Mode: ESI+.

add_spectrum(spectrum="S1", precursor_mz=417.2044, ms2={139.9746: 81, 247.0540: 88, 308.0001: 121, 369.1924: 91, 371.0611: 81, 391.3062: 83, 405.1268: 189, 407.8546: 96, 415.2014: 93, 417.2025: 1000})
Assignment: Best ion formula, uncertain: C25H30NaO4+. This ion alone may not settle the call. Eluted at 10.3 min.

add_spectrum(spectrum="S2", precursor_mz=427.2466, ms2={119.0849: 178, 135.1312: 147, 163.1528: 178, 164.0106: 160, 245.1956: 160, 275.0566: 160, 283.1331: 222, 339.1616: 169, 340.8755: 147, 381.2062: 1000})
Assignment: Best ion formula, uncertain: C26H35O5+. This scan alone may not settle the call. Some main peaks are unassigned, so the spectrum may be mixed. Eluted at 10.3 min.

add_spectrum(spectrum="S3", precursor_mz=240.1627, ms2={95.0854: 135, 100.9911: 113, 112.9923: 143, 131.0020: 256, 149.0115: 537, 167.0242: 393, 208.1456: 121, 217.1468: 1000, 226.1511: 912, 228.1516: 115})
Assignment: Unknown. Eluted at 10.4 min.

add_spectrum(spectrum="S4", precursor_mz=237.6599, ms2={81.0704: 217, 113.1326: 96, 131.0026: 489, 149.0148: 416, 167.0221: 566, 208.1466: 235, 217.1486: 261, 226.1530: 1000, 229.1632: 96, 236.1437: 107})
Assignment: Not annotated. Eluted at 10.4 min.

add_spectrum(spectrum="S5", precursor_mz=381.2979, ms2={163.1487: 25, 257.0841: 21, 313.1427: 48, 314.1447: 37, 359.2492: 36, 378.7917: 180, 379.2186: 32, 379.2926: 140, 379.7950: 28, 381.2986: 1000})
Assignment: The ion is C21H42NaO4+. This ion alone may not settle the call. Eluted at 10.4 min.

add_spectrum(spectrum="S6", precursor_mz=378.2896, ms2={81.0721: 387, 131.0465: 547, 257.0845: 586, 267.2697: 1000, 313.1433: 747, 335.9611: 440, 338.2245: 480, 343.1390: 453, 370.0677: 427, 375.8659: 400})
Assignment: Unknown. Eluted at 10.5 min.

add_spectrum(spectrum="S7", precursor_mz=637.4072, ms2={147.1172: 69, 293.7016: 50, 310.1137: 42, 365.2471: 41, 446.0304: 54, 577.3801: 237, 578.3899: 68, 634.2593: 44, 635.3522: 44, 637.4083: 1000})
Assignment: Best ion formula, uncertain: C37H58NaO7+. Eluted at 10.5 min.

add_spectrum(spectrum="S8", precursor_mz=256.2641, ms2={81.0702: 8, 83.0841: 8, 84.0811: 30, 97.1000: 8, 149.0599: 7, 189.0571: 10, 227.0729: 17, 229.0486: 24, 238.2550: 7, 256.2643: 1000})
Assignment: Ion C16H34NO+, likely [M+H]+ of C16H33NO; structure open. Eluted at 10.5 min.

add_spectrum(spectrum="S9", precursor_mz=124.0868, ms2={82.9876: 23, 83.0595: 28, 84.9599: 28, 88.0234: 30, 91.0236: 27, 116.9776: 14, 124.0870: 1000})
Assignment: The ion is C6H10N3+. This scan alone may not settle the call. Eluted at 10.6 min.

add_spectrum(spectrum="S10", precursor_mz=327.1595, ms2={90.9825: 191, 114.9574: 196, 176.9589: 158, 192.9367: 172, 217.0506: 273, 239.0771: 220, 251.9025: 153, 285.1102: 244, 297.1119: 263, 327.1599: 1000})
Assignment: Best ion formula, uncertain: C20H23O4+. Eluted at 10.6 min.

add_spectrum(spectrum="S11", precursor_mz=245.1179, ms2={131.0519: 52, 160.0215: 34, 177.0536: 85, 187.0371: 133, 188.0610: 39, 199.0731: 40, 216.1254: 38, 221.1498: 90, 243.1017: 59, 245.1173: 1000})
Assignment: The ion is C15H17O3+. This scan alone may not settle the call. Eluted at 10.6 min.

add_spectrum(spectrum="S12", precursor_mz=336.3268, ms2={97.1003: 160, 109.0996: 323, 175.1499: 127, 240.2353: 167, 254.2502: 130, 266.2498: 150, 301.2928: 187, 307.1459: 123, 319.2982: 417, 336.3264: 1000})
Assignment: Best ion formula, uncertain: C22H42NO+. Eluted at 10.7 min.

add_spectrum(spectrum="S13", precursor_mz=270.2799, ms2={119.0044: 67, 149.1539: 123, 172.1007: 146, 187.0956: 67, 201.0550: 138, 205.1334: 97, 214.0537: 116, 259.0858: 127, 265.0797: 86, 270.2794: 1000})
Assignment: Best ion formula, uncertain: C17H36NO+. This scan alone may not settle the call. Eluted at 10.9 min.

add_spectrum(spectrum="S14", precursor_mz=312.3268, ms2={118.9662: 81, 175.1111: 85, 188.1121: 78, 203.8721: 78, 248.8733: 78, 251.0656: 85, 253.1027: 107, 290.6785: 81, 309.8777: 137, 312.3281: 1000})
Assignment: Best ion formula, uncertain: C20H42NO+. This scan alone may not settle the call. Eluted at 10.9 min.

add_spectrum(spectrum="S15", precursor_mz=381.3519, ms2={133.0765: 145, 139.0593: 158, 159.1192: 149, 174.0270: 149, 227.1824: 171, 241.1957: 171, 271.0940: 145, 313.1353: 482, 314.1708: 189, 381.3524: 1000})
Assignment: Best ion formula, uncertain: C28H45+. This scan alone may not settle the call. Some main peaks are unassigned, so the spectrum may be mixed. Eluted at 10.9 min.

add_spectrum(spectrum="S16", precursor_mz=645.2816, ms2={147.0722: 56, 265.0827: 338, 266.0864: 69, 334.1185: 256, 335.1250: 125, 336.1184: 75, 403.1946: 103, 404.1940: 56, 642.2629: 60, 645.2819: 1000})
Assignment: Ion C39H42NaO7+, likely [M+Na]+ of C39H42O7; structure open. This ion alone may not settle the call. (p = 0.85). Eluted at 10.9 min.
Fragment ions: 645.2819: precursor; 403.1946: C26H27O4+; 335.1250: C19H20NaO4+; 265.0827: C15H14NaO3+

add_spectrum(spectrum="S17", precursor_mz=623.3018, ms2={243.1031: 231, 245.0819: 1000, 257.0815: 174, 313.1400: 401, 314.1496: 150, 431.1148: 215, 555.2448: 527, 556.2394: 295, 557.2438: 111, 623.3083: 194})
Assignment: Ion C39H43O7+, likely [M+H]+ of C39H42O7; structure open. This scan alone may not settle the call. (p = 0.70). Eluted at 11.0 min.
Fragment ions: 623.3083: precursor; 431.1148: C25H19O7+; 257.0815: C15H13O4+; 245.0819: C14H13O4+; 243.1031: C15H15O3+

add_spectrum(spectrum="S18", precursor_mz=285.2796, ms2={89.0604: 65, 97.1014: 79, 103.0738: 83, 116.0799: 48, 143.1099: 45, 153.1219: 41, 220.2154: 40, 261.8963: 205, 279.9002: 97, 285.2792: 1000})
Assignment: Best ion formula, uncertain: C18H37O2+. This scan alone may not settle the call. Eluted at 11.0 min.

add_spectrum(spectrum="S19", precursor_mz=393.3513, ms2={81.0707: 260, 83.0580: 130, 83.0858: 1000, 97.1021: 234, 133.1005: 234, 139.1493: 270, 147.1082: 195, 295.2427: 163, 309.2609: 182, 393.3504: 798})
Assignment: Formula candidates: C29H45+, score 0.64. If C29H45+: assigned ions: 309.2609 C23H33+, 295.2427 C22H31+, 139.1493 C10H19+, 133.1005 C10H13+, 97.1021 C7H13+, 83.0858 C6H11+, 81.0707 C6H9+. Eluted at 11.1 min.

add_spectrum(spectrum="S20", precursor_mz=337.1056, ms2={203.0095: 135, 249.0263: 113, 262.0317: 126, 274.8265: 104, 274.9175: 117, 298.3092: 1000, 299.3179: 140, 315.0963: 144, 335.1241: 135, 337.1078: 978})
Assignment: Best ion formula, uncertain: C18H18NaO5+. This scan alone may not settle the call. Some main peaks are unassigned, so the spectrum may be mixed. Eluted at 11.1 min.

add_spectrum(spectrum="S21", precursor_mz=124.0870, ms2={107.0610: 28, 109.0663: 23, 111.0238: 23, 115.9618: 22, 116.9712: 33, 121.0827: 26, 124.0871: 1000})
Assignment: Best ion formula, uncertain: C6H10N3+. Eluted at 11.2 min.

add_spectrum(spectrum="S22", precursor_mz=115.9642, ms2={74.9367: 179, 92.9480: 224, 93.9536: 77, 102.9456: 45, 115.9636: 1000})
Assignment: Likely nickel adduct ion: NiC2H4NO+. (p = 0.58). Eluted at 11.2 min.

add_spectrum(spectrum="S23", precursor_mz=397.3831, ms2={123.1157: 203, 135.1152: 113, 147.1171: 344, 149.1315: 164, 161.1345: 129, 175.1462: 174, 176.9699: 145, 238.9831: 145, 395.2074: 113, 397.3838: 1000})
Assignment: Best ion formula, uncertain: C29H49+. Eluted at 11.2 min.

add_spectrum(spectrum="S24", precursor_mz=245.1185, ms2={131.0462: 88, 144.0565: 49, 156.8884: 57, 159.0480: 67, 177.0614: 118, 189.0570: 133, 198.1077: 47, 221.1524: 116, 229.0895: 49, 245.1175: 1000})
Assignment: The ion is C15H17O3+. This scan alone may not settle the call. Eluted at 11.2 min.

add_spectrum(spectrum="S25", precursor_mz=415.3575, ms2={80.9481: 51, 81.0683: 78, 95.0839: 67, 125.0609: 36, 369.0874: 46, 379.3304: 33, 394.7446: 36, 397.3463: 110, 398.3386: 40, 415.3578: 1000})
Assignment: Best ion formula, uncertain: C28H47O2+. Eluted at 11.2 min.

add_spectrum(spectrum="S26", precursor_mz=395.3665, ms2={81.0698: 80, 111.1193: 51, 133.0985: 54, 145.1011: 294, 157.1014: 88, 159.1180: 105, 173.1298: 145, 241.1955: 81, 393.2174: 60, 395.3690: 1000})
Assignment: Best ion formula, uncertain: C29H47+. Eluted at 11.3 min.

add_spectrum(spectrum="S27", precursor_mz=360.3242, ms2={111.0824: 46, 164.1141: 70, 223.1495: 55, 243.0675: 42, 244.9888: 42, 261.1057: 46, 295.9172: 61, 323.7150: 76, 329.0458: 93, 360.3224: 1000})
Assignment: The ion is C22H43NNaO+. This ion alone may not settle the call. Eluted at 11.4 min.

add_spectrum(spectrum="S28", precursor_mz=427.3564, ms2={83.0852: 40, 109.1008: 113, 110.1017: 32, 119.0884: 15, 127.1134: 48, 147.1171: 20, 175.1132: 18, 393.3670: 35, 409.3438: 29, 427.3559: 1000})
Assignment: Best ion formula, uncertain: C29H47O2+. (p = 0.84). Eluted at 11.4 min.
Fragment ions: 427.3559: precursor; 175.1132: C12H15O+; 147.1171: C11H15+; 127.1134: C8H15O+; 109.1008: C8H13+; 83.0852: C6H11+

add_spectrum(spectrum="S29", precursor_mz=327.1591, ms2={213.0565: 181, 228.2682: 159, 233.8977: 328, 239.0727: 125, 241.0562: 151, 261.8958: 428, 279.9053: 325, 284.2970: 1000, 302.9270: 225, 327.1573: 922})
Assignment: Best ion formula, uncertain: C20H23O4+. This scan alone may not settle the call. Some main peaks are unassigned, so the spectrum may be mixed. Eluted at 11.5 min.

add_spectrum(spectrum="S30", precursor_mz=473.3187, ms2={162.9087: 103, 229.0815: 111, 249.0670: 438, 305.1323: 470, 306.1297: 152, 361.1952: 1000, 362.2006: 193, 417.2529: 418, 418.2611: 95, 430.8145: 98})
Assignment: Ion C29H46O3P+, likely [M+H]+ of C29H45O3P; structure open. (p = 0.88). Eluted at 11.5 min.
Fragment ions: 417.2529: C25H38O3P+; 361.1952: C21H30O3P+; 305.1323: C17H22O3P+; 249.0670: C13H14O3P+
Ranked candidates for C29H45O3P [M+H]+: CC(C)(C)c1ccc(OP(C)(=O)Oc2ccc(C(C)(C)C)cc2C(C)(C)C)c(C(C)(C)C)c1 0.25; bis(2,4-ditert-butylphenyl) methyl phosphite, COP(Oc1ccc(C(C)(C)C)cc1C(C)(C)C)Oc1ccc(C(C)(C)C)cc1C(C)(C)C 0.14; Cc1cc(C(C)(C)C)c(OP(O)Oc2ccc(C(C)(C)C)cc2C(C)(C)C)c(C(C)(C)C)c1 0.11; not listed 0.50

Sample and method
Organism or sample type: Citrus sinensis
MS platform: maXis 4G
Preparation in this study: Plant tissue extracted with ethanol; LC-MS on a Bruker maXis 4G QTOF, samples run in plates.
Sample: health: Sick; hlb disease rating: 4.5; strain: Parson Brown; genotype: rootstock: Sour Orange; material: Roots
Project: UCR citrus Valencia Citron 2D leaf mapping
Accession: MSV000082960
